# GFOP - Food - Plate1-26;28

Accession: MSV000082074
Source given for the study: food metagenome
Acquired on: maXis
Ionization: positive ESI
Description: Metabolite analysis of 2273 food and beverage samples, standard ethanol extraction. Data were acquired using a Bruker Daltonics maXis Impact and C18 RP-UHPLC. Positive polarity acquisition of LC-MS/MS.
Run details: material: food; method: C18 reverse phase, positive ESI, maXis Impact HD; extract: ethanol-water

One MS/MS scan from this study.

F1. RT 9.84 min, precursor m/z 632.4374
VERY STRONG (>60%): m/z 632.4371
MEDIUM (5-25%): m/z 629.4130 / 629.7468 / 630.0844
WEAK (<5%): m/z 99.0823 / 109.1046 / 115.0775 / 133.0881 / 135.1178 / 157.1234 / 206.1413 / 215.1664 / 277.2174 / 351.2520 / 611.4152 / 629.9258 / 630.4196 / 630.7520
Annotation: Low-mass fragments fit 157.1234 C9H17O2+, 135.1178 C10H15+.
